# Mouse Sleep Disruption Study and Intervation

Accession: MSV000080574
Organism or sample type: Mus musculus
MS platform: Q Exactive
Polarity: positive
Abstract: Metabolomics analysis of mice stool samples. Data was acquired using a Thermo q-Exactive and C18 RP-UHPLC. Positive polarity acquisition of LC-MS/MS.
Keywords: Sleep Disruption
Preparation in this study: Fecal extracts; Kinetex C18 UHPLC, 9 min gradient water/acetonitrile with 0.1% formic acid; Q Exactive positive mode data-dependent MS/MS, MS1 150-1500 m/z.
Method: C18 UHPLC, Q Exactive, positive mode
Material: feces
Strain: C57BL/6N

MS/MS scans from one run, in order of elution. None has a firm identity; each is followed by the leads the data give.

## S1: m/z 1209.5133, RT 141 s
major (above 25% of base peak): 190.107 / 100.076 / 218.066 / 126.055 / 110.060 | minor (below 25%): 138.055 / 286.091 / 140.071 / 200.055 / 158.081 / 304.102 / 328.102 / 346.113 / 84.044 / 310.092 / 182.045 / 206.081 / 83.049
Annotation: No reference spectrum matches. No confident formula. Fragments with one fitting formula: 84.044 C4H6NO+.

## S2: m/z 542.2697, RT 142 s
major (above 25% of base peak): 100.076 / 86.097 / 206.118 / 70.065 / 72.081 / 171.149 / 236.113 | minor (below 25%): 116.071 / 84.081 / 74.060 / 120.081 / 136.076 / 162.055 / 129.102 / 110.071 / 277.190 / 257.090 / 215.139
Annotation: C25H40N3O10+; most likely C25H39N3O10 as [M+H]+. No structure assigned. Likely class: Carboxylic acids and derivatives. A better scan would help confirm this.
Candidates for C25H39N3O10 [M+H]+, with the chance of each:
  14% CCC(C)C(NC(=O)C(NCC(=O)C(O)C(O)C(O)CO)C(C)O)C(=O)NC(Cc1ccccc1)C(=O)O (in silico)
  86% none of these
Peak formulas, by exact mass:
  70.065: C4H8N+
  72.081: C4H10N+
  74.060: C3H8NO+
  84.081: C5H10N+
  86.097: C5H12N+
  100.076: C5H10NO+
  110.071: C5H8N3+
  116.071: C5H10NO2+
  120.081: C8H10N+
  129.102: C6H13N2O+
  136.076: C8H10NO+
  162.055: C9H8NO2+
  171.149: C9H19N2O+
  206.118: C12H16NO2+
  215.139: C10H19N2O3+
  236.113: C9H18NO6+
  257.090: C11H15NO6+•
  277.190: C16H25N2O2+

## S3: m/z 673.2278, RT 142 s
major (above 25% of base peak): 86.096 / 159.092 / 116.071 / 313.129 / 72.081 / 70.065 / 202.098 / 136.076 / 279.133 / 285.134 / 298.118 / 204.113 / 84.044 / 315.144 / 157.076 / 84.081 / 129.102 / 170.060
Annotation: C30H37N6O10S+; most likely C30H36N6O10S as [M+H]+. No structure assigned.
Peak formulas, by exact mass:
  70.065: C4H8N+
  72.081: C4H10N+
  84.044: C4H6NO+
  84.081: C5H10N+
  86.096: C5H12N+
  116.071: C5H10NO2+
  129.102: C6H13N2O+
  136.076: C8H10NO+
  157.076: C10H9N2+
  159.092: C10H11N2+
  202.098: C11H12N3O+
  204.113: C11H14N3O+
  279.133: C14H19N2O4+
